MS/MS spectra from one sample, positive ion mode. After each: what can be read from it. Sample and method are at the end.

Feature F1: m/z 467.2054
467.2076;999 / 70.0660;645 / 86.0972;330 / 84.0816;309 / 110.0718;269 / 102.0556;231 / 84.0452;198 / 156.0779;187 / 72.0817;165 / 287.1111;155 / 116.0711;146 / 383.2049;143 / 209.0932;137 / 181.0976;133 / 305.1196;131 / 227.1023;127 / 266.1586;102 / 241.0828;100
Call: By mass alone: 116.0711 C5H10NO2+, 110.0718 C5H8N3+, 102.0556 C4H8NO2+, 86.0972 C5H12N+, 84.0816 C5H10N+, 84.0452 C4H6NO+, 72.0817 C4H10N+, 70.0660 C4H8N+. No confident formula. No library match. RT = 6.0 min

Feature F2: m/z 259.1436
259.1441;999 = C15H19N2O2+ (precursor) / 241.1345;489 = C15H17N2O+ / 214.0870;245 = C13H12NO2+ / 214.0656;205 / 86.0973;145 = C5H12N+ / 156.1390;121 / 130.0868;96 = C6H12NO2+ / 70.0660;94 = C4H8N+ / 242.0830;91 / 84.0816;76 = C5H10N+ / 175.0878;58 = C10H11N2O+ / 84.0453;54 = C4H6NO+ / 111.0443;54 = C6H7O2+ / 231.1512;50 = C14H19N2O+ / 162.0348;49 / 135.0922;49 = C8H11N2+ / 147.0776;43 / 130.0504;41
Call: Best ion formula, uncertain: C15H19N2O2+. RT = 6.0 min

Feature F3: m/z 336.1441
336.1457;999 = C17H22NO6+ (precursor) / 272.1501;452 / 210.1132;366 = C11H16NO3+ / 318.1565;307 / 88.0401;201 = C3H6NO2+ / 225.1356;197 / 86.0972;197 = C5H12N+ / 144.1025;179 = C7H14NO2+ / 132.1024;158 = C6H14NO2+ / 70.0660;146 = C4H8N+ / 240.1238;119 = C12H18NO4+ / 300.1457;117 / 212.1288;98 = C11H18NO3+ / 194.1182;87 = C11H16NO2+ / 290.1615;82 / 81.0342;67 = C5H5O+ / 110.0719;64 / 301.1188;59
Call: Best ion formula, uncertain: C17H22NO6+. RT = 6.0 min

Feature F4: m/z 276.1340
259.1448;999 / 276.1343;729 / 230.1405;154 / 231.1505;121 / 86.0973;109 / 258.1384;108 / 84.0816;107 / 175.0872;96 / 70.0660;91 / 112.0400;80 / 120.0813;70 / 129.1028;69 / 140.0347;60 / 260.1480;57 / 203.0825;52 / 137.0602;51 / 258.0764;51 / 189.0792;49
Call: Best ion formula, uncertain: C14H18N3O3+. This spectrum alone may not be enough to confirm it. RT = 6.0 min

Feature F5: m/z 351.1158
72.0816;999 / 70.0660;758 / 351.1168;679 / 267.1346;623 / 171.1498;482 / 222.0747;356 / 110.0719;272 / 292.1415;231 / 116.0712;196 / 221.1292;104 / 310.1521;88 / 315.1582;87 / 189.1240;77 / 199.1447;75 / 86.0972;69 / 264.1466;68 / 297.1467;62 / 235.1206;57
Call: Losses from the precursor: C5H7NO3 to 222.0747. By mass alone: 116.0712 C5H10NO2+, 110.0719 C5H8N3+, 86.0972 C5H12N+, 72.0816 C4H10N+, 70.0660 C4H8N+. Formula candidates: C14H20N2NaO7+ (score 0.29, explains 75%). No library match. RT = 6.0 min

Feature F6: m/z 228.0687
133.0322;999 = C5H9O2S+ / 70.0659;169 = C4H8N+ / 87.0271;61 = C4H7S+ / 210.0768;51 / 86.0972;44 / 116.0711;43 = C5H10NO2+ / 153.0915;41 = C9H13O2+ / 61.0115;36 / 117.0747;34 / 140.0347;30
Call: Best ion formula, uncertain: C10H14NO3S+. RT = 6.0 min.
Chance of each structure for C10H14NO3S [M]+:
- CSCCC(C(=O)O)[n+]1cccc(O)c1 (in silico): 0.17
- none of these: 0.83

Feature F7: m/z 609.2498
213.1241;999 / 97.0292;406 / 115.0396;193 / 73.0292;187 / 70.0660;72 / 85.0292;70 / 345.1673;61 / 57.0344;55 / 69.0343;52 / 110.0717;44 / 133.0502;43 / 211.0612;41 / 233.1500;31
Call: Formula candidates: C25H41N2O15+ (score 0.63, explains 96%). Assuming C25H41N2O15+: fragments: 345.1673 C15H25N2O7+, 213.1241 C10H17N2O3+, 211.0612 C10H11O5+, 133.0502 C5H9O4+, 115.0396 C5H7O3+, 97.0292 C5H5O2+, 85.0292 C4H5O2+, 73.0292 C3H5O2+, 70.0660 C4H8N+, 69.0343 C4H5O+, 57.0344 C3H5O+. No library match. RT = 6.0 min

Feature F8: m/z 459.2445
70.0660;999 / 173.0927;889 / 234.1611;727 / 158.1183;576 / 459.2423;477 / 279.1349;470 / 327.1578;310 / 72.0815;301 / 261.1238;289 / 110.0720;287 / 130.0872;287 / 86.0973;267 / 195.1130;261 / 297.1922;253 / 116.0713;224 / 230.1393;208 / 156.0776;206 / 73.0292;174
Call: Losses from the precursor: C6H10O5 to 297.1922. Formula candidates: C20H35N4O8+ (score 0.55, explains 92%). If right, neutral C20H34N4O8, [M+H]+. Assuming C20H35N4O8+: fragments: 327.1578 C15H23N2O6+, 297.1922 C13H29O7+, 279.1349 C14H19N2O4+, 234.1611 C13H20N3O+, 230.1393 C11H20NO4+, 195.1130 C10H15N2O2+, 173.0927 C7H13N2O3+, 158.1183 C8H16NO2+, 156.0776 C6H10N3O2+, 130.0872 C6H12NO2+, 116.0713 C5H10NO2+, 110.0720 C5H8N3+, 86.0973 C5H12N+, 73.0292 C3H5O2+, 72.0815 C4H10N+, 70.0660 C4H8N+. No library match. RT = 6.0 min

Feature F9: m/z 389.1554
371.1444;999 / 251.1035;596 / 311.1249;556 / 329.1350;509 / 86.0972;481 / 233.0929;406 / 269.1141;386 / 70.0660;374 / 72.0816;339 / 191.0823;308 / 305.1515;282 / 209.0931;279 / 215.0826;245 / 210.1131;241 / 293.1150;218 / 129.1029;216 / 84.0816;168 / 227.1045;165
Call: Losses from the precursor: C2H4O2 to 329.1350, C6H10O5 to 227.1045, C6H12O6 to 209.0931. By mass alone: 129.1029 C6H13N2O+, 86.0972 C5H12N+, 84.0816 C5H10N+, 72.0816 C4H10N+, 70.0660 C4H8N+. No confident formula. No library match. RT = 6.0 min

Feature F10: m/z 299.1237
70.0659;999 = C4H8N+ / 183.1497;695 = C10H19N2O+ / 86.0972;604 = C5H12N+ / 282.1342;582 / 283.1662;523 / 212.1288;346 = C11H18NO3+ / 96.0451;315 = C5H6NO+ / 299.1281;311 = C13H19N2O6+ (precursor) / 264.1234;271 / 281.1512;257 / 252.1239;234 / 281.1158;227 / 97.0291;210 = C5H5O2+ / 209.1652;199 / 253.1580;182 / 72.0816;173 = C4H10N+ / 221.0929;158 = C11H13N2O3+ / 187.1079;158 = C8H15N2O3+
Call: Best ion formula, uncertain: C13H19N2O6+. RT = 6.0 min

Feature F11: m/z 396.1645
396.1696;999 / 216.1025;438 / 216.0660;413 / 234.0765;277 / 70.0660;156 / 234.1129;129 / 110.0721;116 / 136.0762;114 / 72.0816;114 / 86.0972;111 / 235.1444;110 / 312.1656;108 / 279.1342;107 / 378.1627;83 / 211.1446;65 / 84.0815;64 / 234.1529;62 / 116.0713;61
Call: Losses from the precursor: C6H10O5 to 234.1129, C6H12O6 to 216.1025. By mass alone: 136.0762 C8H10NO+, 116.0713 C5H10NO2+, 110.0721 C5H8N3+, 86.0972 C5H12N+, 84.0815 C5H10N+, 72.0816 C4H10N+, 70.0660 C4H8N+. No confident formula. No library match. RT = 6.0 min

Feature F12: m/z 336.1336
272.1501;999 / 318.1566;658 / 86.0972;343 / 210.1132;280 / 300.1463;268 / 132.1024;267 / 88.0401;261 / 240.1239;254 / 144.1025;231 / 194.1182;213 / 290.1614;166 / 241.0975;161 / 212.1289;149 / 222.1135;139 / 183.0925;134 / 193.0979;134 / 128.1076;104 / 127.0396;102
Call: By mass alone: 144.1025 C7H14NO2+, 132.1024 C6H14NO2+, 128.1076 C7H14NO+, 127.0396 C6H7O3+, 88.0401 C3H6NO2+, 86.0972 C5H12N+. No confident formula. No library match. RT = 6.0 min

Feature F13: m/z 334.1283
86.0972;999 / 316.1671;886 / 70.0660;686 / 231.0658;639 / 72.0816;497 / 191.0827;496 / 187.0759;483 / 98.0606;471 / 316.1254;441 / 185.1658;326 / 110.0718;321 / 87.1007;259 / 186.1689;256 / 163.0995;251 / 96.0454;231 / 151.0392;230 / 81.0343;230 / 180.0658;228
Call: By mass alone: 110.0718 C5H8N3+, 98.0606 C5H8NO+, 96.0454 C5H6NO+, 86.0972 C5H12N+, 81.0343 C5H5O+, 72.0816 C4H10N+, 70.0660 C4H8N+. No confident formula. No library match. RT = 6.0 min

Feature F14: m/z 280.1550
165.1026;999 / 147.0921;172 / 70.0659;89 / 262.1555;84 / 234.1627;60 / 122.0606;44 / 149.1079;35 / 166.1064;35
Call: Best ion formula, uncertain: C15H22NO4+. Another ion of the same compound would help confirm this. Some main peaks are unassigned, so the spectrum may be mixed. RT = 6.0 min

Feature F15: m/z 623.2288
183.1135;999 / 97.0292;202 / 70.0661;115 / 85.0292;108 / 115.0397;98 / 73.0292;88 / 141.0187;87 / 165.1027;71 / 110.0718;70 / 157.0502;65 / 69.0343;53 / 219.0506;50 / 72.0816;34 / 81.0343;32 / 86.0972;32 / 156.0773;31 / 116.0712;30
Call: By mass alone: 165.1027 C9H13N2O+, 157.0502 C7H9O4+, 115.0397 C5H7O3+, 110.0718 C5H8N3+, 97.0292 C5H5O2+, 85.0292 C4H5O2+, 73.0292 C3H5O2+, 70.0661 C4H8N+, 69.0343 C4H5O+. No confident formula. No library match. RT = 6.0 min

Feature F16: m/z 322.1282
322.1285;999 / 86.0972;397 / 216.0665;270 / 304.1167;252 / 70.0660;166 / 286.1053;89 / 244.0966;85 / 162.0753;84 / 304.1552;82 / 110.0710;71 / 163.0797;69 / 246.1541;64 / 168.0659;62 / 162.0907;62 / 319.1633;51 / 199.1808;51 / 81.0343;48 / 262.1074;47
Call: The ion is C16H20NO6+. RT = 6.0 min

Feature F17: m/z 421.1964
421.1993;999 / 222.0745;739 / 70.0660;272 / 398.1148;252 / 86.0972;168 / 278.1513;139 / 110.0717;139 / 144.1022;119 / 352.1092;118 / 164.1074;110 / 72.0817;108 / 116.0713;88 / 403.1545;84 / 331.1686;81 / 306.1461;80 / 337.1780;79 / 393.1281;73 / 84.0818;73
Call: By mass alone: 116.0713 C5H10NO2+, 110.0717 C5H8N3+, 86.0972 C5H12N+, 84.0818 C5H10N+, 72.0817 C4H10N+, 70.0660 C4H8N+. No confident formula. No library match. RT = 6.1 min

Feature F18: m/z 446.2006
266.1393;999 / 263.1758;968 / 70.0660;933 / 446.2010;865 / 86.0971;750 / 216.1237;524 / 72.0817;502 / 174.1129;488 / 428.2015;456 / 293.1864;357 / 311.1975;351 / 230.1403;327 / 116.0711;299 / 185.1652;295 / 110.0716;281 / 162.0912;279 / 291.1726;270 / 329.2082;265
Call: Losses from the precursor: C6H12O6 to 266.1393. By mass alone: 116.0711 C5H10NO2+, 110.0716 C5H8N3+, 86.0971 C5H12N+, 72.0817 C4H10N+, 70.0660 C4H8N+. No confident formula. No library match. RT = 6.1 min

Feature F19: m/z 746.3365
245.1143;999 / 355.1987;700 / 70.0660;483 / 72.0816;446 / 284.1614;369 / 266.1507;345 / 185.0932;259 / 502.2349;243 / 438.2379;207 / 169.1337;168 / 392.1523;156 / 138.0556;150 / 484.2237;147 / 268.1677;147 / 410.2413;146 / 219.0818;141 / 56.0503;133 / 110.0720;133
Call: By mass alone: 138.0556 C7H8NO2+, 110.0720 C5H8N3+, 72.0816 C4H10N+, 70.0660 C4H8N+, 56.0503 C3H6N+. No confident formula. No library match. RT = 6.1 min

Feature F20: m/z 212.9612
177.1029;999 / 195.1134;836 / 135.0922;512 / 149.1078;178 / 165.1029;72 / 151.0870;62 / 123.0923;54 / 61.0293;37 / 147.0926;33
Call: No confident formula. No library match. RT = 6.1 min

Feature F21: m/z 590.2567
346.1517;999 / 475.1945;397 = C21H27N6O7+ / 447.2009;395 = C20H27N6O6+ / 110.0719;324 = C5H8N3+ / 267.1094;322 / 191.0823;296 = C10H11N2O2+ / 70.0660;217 = C4H8N+ / 249.0988;152 / 239.1145;116 / 318.1575;104 = C15H20N5O3+ / 227.1034;86 = C10H15N2O4+ / 302.1613;78 = C14H24NO6+ / 86.0974;72 = C5H12N+ / 181.0973;68 = C9H13N2O2+ / 156.0770;64 = C6H10N3O2+ / 116.0716;60 = C5H10NO2+ / 72.0816;56 = C4H10N+ / 209.0930;52 = C10H13N2O3+
Call: Ion C26H36N7O9+, likely [M+H]+ of C26H35N7O9; structure open. RT = 6.1 min

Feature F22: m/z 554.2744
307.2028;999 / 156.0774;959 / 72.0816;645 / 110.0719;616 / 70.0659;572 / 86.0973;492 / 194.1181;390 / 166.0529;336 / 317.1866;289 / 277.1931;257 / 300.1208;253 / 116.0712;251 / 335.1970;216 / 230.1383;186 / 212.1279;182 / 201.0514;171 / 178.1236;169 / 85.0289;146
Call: By mass alone: 156.0774 C6H10N3O2+, 116.0712 C5H10NO2+, 110.0719 C5H8N3+, 86.0973 C5H12N+, 85.0289 C4H5O2+, 72.0816 C4H10N+, 70.0659 C4H8N+. No confident formula. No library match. RT = 6.1 min

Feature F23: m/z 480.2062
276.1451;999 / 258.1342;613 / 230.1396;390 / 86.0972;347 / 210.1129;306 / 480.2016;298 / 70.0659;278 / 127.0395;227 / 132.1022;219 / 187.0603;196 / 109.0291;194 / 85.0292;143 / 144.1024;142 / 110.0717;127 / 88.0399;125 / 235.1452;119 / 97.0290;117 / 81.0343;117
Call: By mass alone: 144.1024 C7H14NO2+, 132.1022 C6H14NO2+, 127.0395 C6H7O3+, 110.0717 C5H8N3+, 109.0291 C6H5O2+, 97.0290 C5H5O2+, 88.0399 C3H6NO2+, 86.0972 C5H12N+, 85.0292 C4H5O2+, 81.0343 C5H5O+, 70.0659 C4H8N+. Formula candidates: C19H31N5NaO8+ (score 0.09, explains 97%). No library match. RT = 6.1 min

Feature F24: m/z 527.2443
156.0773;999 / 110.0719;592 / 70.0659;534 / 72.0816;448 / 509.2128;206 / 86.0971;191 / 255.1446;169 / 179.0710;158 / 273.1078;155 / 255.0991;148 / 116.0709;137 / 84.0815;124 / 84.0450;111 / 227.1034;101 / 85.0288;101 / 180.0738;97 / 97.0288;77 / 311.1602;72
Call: By mass alone: 156.0773 C6H10N3O2+, 116.0709 C5H10NO2+, 110.0719 C5H8N3+, 97.0288 C5H5O2+, 86.0971 C5H12N+, 85.0288 C4H5O2+, 84.0815 C5H10N+, 84.0450 C4H6NO+, 72.0816 C4H10N+, 70.0659 C4H8N+. No confident formula. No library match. RT = 6.1 min

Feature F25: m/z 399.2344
399.2369;999 = C17H31N6O5+ (precursor) / 311.0750;883 / 315.1347;486 / 158.0930;437 = C6H12N3O2+ / 70.0660;324 = C4H8N+ / 175.1200;297 = C6H15N4O2+ / 116.0712;264 = C5H10NO2+ / 197.1291;173 = C10H17N2O2+ / 148.1126;166 = C10H14N+ / 200.0921;149 = C9H14NO4+ / 120.0813;142 = C8H10N+ / 110.0720;130 = C5H8N3+ / 156.0776;128 = C6H10N3O2+ / 154.0865;125 = C8H12NO2+ / 86.0972;121 = C5H12N+ / 381.1780;113 / 72.0817;108 = C4H10N+ / 363.1659;107
Call: Best ion formula, uncertain: C17H31N6O5+. RT = 6.1 min

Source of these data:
Source given for the study: cereal vinegar sediment (food)
Instrument: Q Exactive HF-X
Preparation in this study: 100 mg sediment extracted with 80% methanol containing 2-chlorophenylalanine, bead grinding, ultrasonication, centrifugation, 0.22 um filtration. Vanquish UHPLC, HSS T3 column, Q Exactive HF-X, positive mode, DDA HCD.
Extract: 80% methanol
Material: cereal vinegar sediment
Method: positive mode, HSS T3, Q Exactive HF-X
Title: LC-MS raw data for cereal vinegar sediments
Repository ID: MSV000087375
